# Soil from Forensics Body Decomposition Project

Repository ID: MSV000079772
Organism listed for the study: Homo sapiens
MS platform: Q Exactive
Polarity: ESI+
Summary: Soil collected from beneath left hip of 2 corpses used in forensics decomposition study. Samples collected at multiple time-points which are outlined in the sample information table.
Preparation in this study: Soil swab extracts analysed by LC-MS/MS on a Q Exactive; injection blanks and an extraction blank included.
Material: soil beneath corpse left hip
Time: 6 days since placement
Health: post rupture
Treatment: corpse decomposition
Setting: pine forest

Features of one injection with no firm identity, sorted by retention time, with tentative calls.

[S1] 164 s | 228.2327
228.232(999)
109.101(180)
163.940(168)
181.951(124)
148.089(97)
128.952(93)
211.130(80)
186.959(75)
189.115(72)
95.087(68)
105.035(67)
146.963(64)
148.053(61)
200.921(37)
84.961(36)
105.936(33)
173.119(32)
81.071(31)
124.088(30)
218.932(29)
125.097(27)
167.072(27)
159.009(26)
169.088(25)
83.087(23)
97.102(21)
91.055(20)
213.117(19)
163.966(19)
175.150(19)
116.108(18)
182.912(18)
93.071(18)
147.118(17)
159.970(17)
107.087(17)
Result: Tentative composition C14H30NO+.

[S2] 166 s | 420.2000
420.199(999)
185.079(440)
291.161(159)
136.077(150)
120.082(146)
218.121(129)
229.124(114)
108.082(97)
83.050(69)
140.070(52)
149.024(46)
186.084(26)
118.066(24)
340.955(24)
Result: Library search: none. Formula: undetermined. Small ions: 118.066 C8H8N+, 83.050 C5H7O+.

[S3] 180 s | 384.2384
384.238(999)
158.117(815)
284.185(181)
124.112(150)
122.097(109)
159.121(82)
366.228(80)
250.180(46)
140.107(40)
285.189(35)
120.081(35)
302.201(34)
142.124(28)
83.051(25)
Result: Tentative composition C20H34NO6+. Confidence 0.75.
Peak formulas, by exact mass: 120.081 C8H10N+ | 122.097 C8H12N+ | 124.112 C8H14N+ | 140.107 C8H14NO+ | 158.117 C8H16NO2+ | 250.180 C15H24NO2+ (loss of C5H10O4) | 284.185 C15H26NO4+ (loss of C5H8O2) | 366.228 C20H32NO5+ (loss of H2O) | 384.238 precursor

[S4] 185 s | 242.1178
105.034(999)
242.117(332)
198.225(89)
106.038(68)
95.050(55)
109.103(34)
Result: Tentative composition C15H16NO2+. This scan alone may not settle the call. Confidence 0.82.
Peak formulas, by exact mass: 95.050 C6H7O+ (loss of C9H9NO) | 105.034 C7H5O+ (loss of C8H11NO) | 242.117 precursor

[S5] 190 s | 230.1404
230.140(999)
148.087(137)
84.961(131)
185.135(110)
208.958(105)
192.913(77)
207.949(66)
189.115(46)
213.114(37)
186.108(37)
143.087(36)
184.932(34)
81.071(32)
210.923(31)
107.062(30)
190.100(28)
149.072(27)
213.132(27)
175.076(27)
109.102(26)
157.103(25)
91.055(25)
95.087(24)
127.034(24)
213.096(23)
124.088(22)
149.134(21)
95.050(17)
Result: Tentative composition C12H16N5+. The call may need more than this one scan.

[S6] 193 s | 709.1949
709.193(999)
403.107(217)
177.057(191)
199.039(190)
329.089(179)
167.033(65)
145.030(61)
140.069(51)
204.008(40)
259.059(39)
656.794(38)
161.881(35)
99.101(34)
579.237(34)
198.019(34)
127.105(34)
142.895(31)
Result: Ion C30H38NaO18+, likely [M+Na]+ of C30H38O18; structure open. This scan alone may not settle the call. Confidence 0.91.
Possible structures for C30H38O18 [M+Na]+ (probability): COc1cc(C=CC(=O)OCC2OC(COC(C)=O)(OC3OC(COC(C)=O)C(OC(C)=O)C(OC(C)=O)C3O)C(O)C2O)ccc1O (in silico), p=14% | COc1cc(C=CC(=O)OC2C(O)C(CO)OC2(COC(C)=O)OC2OC(COC(C)=O)C(O)C(OC(C)=O)C2OC(C)=O)ccc1O, p=5% | COc1cc(C=CC(=O)OCC2OC(COC(C)=O)(OC3OC(COC(C)=O)C(OC(C)=O)C(O)C3OC(C)=O)C(O)C2O)ccc1O, p=4% | other, p=77%
Peak formulas, by exact mass: 167.033 C8H7O4+ | 199.039 C12H7O3+ | 329.089 C14H17O9+ | 709.193 precursor

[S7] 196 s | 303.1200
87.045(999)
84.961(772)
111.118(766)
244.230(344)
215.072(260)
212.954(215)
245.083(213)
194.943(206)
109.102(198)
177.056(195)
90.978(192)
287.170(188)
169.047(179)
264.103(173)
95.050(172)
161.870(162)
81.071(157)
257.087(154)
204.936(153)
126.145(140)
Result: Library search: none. Formula: undetermined. Small ions: 95.050 C6H7O+, 81.071 C6H9+.

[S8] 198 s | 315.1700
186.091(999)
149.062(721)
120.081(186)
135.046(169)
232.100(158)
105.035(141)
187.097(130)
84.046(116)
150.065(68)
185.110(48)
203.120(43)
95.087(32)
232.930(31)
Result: Tentative composition C18H23N2O3+. Confidence 0.54.
Peak formulas, by exact mass: 120.081 C8H10N+ (loss of C10H13NO3) | 186.091 C12H12NO+ (loss of C6H11NO2) | 232.100 C16H12N2+•

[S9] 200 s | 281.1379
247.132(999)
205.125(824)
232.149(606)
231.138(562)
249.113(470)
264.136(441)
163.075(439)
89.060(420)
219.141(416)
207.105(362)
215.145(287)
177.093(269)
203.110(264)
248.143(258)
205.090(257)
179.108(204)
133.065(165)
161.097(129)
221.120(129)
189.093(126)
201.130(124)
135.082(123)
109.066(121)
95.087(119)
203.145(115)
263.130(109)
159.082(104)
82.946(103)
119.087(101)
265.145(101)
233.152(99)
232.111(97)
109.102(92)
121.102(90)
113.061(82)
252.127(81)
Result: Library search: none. Formula: undetermined. Neutral losses: CH4O to 249.113, C6H10O4 to 135.082. Small ions: 135.082 C9H11O+, 121.102 C9H13+, 113.061 C6H9O2+, 109.102 C8H13+, 109.066 C7H9O+, 89.060 C4H9O2+. Possible markers: 89.060 (polyethylene glycol unit).

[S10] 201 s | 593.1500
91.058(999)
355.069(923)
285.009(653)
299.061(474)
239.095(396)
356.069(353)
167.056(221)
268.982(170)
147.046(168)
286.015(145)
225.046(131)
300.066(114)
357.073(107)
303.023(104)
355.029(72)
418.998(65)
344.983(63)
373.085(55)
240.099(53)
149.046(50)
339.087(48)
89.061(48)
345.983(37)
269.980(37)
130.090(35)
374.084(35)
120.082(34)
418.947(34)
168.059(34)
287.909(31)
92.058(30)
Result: Reads as siloxane background ion. Confidence 0.95.

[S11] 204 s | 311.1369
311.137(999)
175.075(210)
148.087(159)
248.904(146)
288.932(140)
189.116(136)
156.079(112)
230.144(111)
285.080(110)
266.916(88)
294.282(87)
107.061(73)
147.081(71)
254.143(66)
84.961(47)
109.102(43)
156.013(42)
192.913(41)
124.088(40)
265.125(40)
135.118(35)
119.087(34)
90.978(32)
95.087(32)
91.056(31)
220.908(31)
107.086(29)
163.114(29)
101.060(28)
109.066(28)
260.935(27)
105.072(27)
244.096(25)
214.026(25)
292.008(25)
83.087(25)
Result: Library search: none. Formula: undetermined. Small ions: 148.087 C8H10N3+, 135.118 C10H15+, 119.087 C9H11+, 109.102 C8H13+, 107.086 C8H11+, 101.060 C5H9O2+.

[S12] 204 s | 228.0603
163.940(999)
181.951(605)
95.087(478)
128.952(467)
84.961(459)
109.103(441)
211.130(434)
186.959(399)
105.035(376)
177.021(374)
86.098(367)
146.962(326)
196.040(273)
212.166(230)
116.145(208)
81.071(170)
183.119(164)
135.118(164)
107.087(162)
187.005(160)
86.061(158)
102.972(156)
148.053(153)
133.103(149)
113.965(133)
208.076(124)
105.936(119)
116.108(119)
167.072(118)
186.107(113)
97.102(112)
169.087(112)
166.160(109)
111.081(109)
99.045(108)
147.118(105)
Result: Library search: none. Formula: undetermined. Small ions: 99.045 C5H7O2+.

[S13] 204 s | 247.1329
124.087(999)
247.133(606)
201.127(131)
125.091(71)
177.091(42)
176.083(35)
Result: Tentative composition C15H19O3+. This ion alone may not settle the call.

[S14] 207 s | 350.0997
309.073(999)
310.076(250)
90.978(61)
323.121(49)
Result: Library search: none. Formula candidates: C18H15F3NO3+ 0.36.

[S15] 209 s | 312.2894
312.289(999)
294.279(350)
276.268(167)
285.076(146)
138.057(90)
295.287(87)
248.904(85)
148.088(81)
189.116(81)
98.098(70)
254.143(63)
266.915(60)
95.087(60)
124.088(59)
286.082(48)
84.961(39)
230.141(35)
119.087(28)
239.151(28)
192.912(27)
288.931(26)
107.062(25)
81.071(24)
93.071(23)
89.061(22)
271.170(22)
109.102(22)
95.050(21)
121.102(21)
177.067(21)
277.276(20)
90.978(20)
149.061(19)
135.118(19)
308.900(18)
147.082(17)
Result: Composition C19H38NO2+; not identified further.

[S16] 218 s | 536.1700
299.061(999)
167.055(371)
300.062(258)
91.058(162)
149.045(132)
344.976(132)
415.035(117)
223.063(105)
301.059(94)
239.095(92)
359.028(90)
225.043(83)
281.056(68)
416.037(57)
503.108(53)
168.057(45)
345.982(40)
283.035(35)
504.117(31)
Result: Reads as siloxane background ion. Confidence 0.95.
